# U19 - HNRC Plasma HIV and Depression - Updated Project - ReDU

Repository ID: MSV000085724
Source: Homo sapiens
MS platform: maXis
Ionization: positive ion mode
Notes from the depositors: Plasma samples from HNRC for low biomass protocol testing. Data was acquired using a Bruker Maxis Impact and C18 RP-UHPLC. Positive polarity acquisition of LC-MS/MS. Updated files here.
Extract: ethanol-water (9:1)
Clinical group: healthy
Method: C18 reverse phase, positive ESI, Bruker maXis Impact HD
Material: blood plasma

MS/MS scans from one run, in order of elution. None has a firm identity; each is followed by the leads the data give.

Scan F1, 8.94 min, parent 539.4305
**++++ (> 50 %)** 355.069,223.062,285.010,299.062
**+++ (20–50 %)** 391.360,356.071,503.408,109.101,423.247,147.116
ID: Neutral losses: 2 H2O to 503.408. Fragments with one fitting formula: 109.101 C8H13+.

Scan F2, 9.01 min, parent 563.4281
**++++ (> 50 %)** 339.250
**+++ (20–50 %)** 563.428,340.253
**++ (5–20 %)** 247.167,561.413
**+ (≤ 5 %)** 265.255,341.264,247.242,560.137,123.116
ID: Tentative composition C32H60NaO6+.
Assigned peaks: 247.167 C14H24NaO2+ | 339.250 C18H36NaO4+ | 563.428 precursor

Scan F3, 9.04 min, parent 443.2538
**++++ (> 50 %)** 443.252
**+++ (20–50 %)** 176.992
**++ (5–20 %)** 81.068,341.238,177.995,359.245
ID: Tentative composition C21H41NaO6P+. This scan alone may not settle the call.
Assigned peaks: 176.992 C3H7NaO5P+ | 443.252 precursor

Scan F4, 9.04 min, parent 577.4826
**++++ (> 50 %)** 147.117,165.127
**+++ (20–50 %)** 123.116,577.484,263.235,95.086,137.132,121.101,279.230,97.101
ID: Tentative composition C36H65O5+. The call may need more than this one scan.
Assigned peaks: 95.086 C7H11+ | 97.101 C7H13+ | 121.101 C9H13+ | 137.132 C10H17+ | 147.117 C11H15+ | 165.127 C11H17O+ | 577.484 precursor

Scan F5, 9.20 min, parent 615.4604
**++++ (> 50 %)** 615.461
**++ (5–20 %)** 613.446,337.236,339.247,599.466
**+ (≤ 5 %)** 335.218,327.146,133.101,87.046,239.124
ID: C36H64NaO6+; most likely C36H64O6 as [M+Na]+. No structure assigned.

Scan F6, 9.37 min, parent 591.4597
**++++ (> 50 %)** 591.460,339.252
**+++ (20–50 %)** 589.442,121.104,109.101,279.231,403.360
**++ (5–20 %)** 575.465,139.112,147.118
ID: Tentative composition C34H64NaO6+.
Assigned peaks: 109.101 C8H13+ | 139.112 C9H15O+ | 279.231 C18H31O2+ | 339.252 C20H35O4+ | 591.460 precursor

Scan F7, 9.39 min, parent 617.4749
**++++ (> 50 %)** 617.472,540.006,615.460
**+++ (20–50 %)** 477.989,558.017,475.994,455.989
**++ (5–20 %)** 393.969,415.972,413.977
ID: Tentative composition C36H66NaO6+. Another ion of the same compound would help confirm this. Some main peaks are unassigned, so the spectrum may be mixed.

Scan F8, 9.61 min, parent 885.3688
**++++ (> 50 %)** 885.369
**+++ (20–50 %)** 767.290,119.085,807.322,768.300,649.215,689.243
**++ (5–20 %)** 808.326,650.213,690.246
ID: Tentatively CC(C)(c1ccccc1)c1ccc(OP2(=O)OCC3(CO2)COP(=O)(Oc2ccc(C(C)(C)c4ccccc4)cc2C(C)(C)c2ccccc2)OC3)c(C(C)(C)c2ccccc2)c1 (C53H58O8P2, [M+H]+).
Assigned peaks: 119.085 C9H11+ | 649.215 C42H34O5P+ | 650.213 C42H36O3P2+• | 768.300 C51H45O5P+• | 807.322 C47H53O8P2+ loss of C6H6 | 808.326 C47H54O8P2+• | 885.369 precursor
Structure candidates for C53H58O8P2 [M+H]+, most likely first: CC(C)(c1ccccc1)c1ccc(OP2(=O)OCC3(CO2)COP(=O)(Oc2ccc(C(C)(C)c4ccccc4)cc2C(C)(C)c2ccccc2)OC3)c(C(C)(C)c2ccccc2)c1, p=55% | something else, p=45%

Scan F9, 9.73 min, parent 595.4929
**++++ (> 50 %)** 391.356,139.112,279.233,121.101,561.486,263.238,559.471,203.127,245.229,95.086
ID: A weak lead: FA 36:3;O4, C36H66O6, [M+H]+.
Assigned peaks: 95.086 C7H11+ | 121.101 C9H13+ | 139.112 C9H15O+ | 203.127 C10H19O4+ | 391.356 C26H47O2+ | 559.471 C36H63O4+ loss of 2 H2O

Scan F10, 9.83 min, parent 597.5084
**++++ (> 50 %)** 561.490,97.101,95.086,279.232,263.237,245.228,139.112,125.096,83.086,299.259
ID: Tentative composition C36H69O6+.
Assigned peaks: 83.086 C6H11+ | 95.086 C7H11+ | 97.101 C7H13+ | 125.096 C8H13O+ | 139.112 C9H15O+ | 263.237 C18H31O+ | 279.232 C18H31O2+

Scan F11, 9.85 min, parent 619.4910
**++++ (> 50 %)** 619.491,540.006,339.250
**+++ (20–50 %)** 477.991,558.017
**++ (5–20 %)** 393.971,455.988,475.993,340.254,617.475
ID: Tentative composition C36H68NaO6+. Another ion of the same compound would help confirm this. Some main peaks are unassigned, so the spectrum may be mixed.

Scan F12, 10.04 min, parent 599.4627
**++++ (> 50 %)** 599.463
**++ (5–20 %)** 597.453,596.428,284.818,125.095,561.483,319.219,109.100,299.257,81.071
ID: Unassigned.

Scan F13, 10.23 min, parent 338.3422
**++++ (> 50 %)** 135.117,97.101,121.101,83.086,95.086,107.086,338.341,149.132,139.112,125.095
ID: C22H44NO+; most likely C22H43NO as [M+H]+. No structure assigned.
Assigned peaks: 83.086 C6H11+ | 95.086 C7H11+ | 97.101 C7H13+ | 107.086 C8H11+ | 121.101 C9H13+ | 125.095 C8H13O+ | 135.117 C10H15+ | 139.112 C9H15O+ | 149.132 C11H17+ | 338.341 precursor

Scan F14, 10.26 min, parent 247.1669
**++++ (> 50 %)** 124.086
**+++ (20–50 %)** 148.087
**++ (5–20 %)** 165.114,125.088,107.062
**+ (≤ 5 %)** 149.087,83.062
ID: Tentative composition C12H19N6+.
Assigned peaks: 124.086 C6H10N3+ | 148.087 C8H10N3+ loss of C4H9N3

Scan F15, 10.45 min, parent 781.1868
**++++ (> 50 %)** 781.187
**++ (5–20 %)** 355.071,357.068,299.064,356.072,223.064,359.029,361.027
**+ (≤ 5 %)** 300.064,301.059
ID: Reads as siloxane background ion.

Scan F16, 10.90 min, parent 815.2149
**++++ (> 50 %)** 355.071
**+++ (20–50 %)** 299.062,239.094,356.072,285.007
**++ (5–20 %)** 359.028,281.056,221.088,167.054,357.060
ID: Reads as siloxane background ion.

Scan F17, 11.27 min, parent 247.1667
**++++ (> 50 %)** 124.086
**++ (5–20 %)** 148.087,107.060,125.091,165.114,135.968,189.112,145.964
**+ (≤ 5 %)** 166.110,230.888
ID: Tentative composition C12H19N6+.
Assigned peaks: 107.060 C6H7N2+ | 124.086 C6H10N3+ | 148.087 C8H10N3+ loss of C4H9N3 | 165.114 C8H13N4+ loss of C4H6N2

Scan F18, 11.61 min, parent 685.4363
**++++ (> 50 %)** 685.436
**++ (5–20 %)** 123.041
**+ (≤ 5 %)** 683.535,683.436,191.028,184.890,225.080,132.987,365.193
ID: Composition C42H63NaO4P+; not identified further. Another ion of the same compound would help confirm this.

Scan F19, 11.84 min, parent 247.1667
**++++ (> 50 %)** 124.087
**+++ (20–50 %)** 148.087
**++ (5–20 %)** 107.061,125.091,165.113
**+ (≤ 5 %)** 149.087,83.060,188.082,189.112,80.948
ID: Tentative composition C12H19N6+.
Assigned peaks: 107.061 C6H7N2+ | 124.087 C6H10N3+ | 148.087 C8H10N3+ loss of C4H9N3 | 165.113 C8H13N4+ loss of C4H6N2

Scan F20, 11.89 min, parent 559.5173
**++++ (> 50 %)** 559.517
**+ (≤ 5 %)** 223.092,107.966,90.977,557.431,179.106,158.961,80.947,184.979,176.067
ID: Reads as inorganic or metal-containing ion. This scan alone may not settle the call.

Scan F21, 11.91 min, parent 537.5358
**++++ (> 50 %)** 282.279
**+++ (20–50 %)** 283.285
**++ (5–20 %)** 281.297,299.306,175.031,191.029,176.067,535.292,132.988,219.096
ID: Tentatively N-[2-(hexadecanoylamino)ethyl]hexadecanamide, CCCCCCCCCCCCCCCC(=O)NCCNC(=O)CCCCCCCCCCCCCCC or a related isomer (C34H68N2O2, [M+H]+).
Assigned peaks: 282.279 C18H36NO+ | 299.306 C18H39N2O+
Structure candidates for C34H68N2O2 [M+H]+, most likely first: N-[2-(hexadecanoylamino)ethyl]hexadecanamide, CCCCCCCCCCCCCCCC(=O)NCCNC(=O)CCCCCCCCCCCCCCC, p=68% | something else, p=32%

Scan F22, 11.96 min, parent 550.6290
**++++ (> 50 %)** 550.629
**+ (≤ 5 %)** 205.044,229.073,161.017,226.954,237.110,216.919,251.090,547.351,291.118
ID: Tentative composition C38H80N+.

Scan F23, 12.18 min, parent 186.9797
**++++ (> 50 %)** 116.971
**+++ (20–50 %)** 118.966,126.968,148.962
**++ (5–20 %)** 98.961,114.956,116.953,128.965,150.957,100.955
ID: Reads as inorganic or metal-containing ion.

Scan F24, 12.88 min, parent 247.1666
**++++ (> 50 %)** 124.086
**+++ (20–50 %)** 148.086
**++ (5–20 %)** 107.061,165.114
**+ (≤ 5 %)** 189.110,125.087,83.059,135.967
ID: Tentative composition C12H19N6+.
Assigned peaks: 107.061 C6H7N2+ | 124.086 C6H10N3+ | 148.086 C8H10N3+ loss of C4H9N3 | 165.114 C8H13N4+ loss of C4H6N2

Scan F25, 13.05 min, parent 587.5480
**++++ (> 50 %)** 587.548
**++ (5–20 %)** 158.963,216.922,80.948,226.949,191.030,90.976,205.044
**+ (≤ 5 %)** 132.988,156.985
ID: Reads as inorganic or metal-containing ion.

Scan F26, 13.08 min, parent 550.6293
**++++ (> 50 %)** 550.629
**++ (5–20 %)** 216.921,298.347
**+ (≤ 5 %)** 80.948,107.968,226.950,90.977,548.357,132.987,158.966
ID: Reads as inorganic or metal-containing ion.

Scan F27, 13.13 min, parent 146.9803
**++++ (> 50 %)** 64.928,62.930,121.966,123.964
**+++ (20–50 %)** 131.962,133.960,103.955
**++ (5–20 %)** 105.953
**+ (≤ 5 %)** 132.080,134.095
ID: Reads as inorganic or metal-containing ion.

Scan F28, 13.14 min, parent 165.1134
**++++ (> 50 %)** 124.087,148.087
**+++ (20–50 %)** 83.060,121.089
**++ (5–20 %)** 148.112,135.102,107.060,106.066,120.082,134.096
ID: Composition C8H13N4+; not identified further. This scan alone may not settle the call.
Assigned peaks: 83.060 C4H7N2+ loss of C4H6N2 | 106.066 C7H8N+ loss of CH5N3 | 107.060 C6H7N2+ loss of C2H6N2 | 124.087 C6H10N3+ loss of C2H3N | 148.087 C8H10N3+ loss of NH3

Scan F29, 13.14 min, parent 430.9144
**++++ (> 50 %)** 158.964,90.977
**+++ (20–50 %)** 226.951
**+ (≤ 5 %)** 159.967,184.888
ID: Reads as salt cluster ion (C6H6O12Na7+).

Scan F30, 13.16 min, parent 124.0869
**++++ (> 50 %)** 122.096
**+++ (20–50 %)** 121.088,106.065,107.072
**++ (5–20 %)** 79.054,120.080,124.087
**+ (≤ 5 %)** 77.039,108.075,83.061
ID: Composition C6H10N3+; not identified further. May be an in-source fragment. Some main peaks are unassigned, so the spectrum may be mixed.
